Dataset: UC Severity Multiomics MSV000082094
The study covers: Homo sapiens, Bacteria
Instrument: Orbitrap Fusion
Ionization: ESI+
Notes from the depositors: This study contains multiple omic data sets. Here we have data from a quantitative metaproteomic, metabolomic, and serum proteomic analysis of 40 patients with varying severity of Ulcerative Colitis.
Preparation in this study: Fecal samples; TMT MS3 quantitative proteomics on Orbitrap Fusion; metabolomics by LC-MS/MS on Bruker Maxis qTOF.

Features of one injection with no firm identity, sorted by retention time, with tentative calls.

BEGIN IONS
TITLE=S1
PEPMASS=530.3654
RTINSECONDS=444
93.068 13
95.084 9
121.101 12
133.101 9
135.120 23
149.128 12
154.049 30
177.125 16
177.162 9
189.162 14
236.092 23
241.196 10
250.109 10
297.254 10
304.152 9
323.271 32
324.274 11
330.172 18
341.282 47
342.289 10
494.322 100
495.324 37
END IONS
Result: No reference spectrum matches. Formula: undetermined. By mass alone: 133.101 C10H13+, 121.101 C9H13+.

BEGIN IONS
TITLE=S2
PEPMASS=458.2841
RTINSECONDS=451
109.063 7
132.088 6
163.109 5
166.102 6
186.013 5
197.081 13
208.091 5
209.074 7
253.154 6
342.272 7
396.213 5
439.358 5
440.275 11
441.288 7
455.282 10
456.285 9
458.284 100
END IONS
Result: The ion is C25H41NNaO5+. This ion alone may not settle the call.

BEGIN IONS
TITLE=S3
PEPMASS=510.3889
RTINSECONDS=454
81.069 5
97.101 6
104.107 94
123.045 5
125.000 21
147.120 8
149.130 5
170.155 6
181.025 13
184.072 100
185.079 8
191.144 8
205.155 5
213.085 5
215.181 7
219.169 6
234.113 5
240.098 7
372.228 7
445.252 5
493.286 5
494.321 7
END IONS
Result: Likely formula C26H56NO6P ([M+H]+, ion C26H57NO6P+). Likely class: Glycerophospholipids. Confidence 0.98.
Annotated peaks: m/z 81.069 C6H9+; m/z 97.101 C7H13+; m/z 104.107 C5H14NO+; m/z 123.045 C7H7O2+; m/z 125.000 C2H6O4P+; m/z 181.025 C5H10O5P+; m/z 184.072 C5H15NO4P+; m/z 240.098 C8H19NO5P+

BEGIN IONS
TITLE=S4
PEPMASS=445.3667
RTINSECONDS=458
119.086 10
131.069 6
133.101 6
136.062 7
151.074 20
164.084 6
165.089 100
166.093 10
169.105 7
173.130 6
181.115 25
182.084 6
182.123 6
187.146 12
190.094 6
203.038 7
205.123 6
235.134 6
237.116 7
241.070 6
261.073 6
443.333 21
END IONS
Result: Best ion formula, uncertain: C29H49O3+. Much of the strong signal is not assigned to this ion.

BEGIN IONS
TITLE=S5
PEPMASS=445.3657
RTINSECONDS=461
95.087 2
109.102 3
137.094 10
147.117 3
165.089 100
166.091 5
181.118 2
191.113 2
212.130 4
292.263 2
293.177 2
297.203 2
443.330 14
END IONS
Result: Likely formula C29H48O3 ([M+H]+, ion C29H49O3+). Likely class: Prenol lipids. Confidence 0.81.
Candidates for C29H48O3 [M+H]+, with the chance of each: 0.08 Cc1c(C)c2c(c(C)c1O)CCC(C)(CCCC(C)CCCC(C)CCCC(C)C=O)O2 (in silico); 0.04 Cc1c(C)c2c(c(C)c1O)CC(=O)C(C)(CCCC(C)CCCC(C)CCCC(C)C)O2; 0.04 Cc1c(C)c2c(c(C)c1O)CCC(C)(CCCC(C)CCCC(C)CCCC1(C)CO1)O2 (in silico); 0.84 other
Annotated peaks: m/z 137.094 C9H13O+; m/z 165.089 C10H13O2+

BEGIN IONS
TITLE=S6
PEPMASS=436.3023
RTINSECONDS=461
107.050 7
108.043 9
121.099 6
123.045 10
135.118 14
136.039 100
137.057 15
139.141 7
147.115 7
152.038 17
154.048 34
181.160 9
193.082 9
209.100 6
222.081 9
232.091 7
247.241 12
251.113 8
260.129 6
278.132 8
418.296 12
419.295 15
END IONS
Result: Likely formula C25H41NO5 ([M+H]+, ion C25H42NO5+). Likely class: Benzene and substituted derivatives. A better scan would help confirm this. Confidence 0.91.
Candidates for C25H41NO5 [M+H]+, with the chance of each: 0.19 CCCCCCC(O)CCCCCCCCCCC(=O)Nc1ccc(O)c(C(=O)O)c1 (in silico); 0.81 other
Annotated peaks: m/z 107.050 C7H7O+; m/z 108.043 C6H6NO+; m/z 136.039 C7H6NO2+; m/z 247.241 C18H31+; m/z 418.296 C25H40NO4+ loss of H2O

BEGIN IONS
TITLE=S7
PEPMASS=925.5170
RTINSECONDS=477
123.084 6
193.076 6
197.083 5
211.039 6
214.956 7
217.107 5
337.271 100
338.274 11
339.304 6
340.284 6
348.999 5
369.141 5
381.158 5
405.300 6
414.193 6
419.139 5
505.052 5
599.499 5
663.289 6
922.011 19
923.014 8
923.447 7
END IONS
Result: Tentatively CCCCCC=CCC=CCCCCCCCC(=O)OCC(O)COP(=O)(O)OCC(O)COP(=O)(O)OCC(O)COC(=O)CCCCCCCC=CCC=CCCCCC or a related isomer (C45H82O15P2, [M+H]+). Likely class: Glycerophospholipids. Confidence 0.59.
Candidates for C45H82O15P2 [M+H]+, with the chance of each: 0.45 CCCCCC=CCC=CCCCCCCCC(=O)OCC(O)COP(=O)(O)OCC(O)COP(=O)(O)OCC(O)COC(=O)CCCCCCCC=CCC=CCCCCC; 0.05 DLCL 36:4, CCCCCC=CC=CCCCCCCCCC(=O)OCC(O)COP(=O)(O)OCC(O)COP(=O)(O)OCC(O)COC(=O)CCCCCCCCC=CC=CCCCCC; 0.50 other
Annotated peaks: m/z 211.039 C13H7O3+; m/z 217.107 C10H17O5+; m/z 337.271 C21H37O3+; m/z 339.304 C25H39+; m/z 599.499 C39H67O4+; m/z 663.289 C27H53O14P2+

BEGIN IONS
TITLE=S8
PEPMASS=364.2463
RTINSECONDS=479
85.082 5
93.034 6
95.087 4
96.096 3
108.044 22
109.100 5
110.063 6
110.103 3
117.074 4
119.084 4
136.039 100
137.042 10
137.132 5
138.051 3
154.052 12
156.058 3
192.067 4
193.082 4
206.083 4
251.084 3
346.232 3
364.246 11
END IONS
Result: Best ion formula, uncertain: C21H34NO4+. This spectrum alone may not be enough to confirm it. Confidence 0.57.
Candidates for C21H33NO4 [M+H]+, with the chance of each: 0.40 2-hydroxy-5-(tetradecanoylamino)benzoic acid, CCCCCCCCCCCCCC(=O)Nc1ccc(O)c(C(=O)O)c1; 0.60 other
Annotated peaks: m/z 93.034 C6H5O+; m/z 108.044 C6H6NO+; m/z 109.100 C8H13+; m/z 119.084 C9H11+; m/z 136.039 C7H6NO2+; m/z 137.132 C10H17+; m/z 364.246 precursor
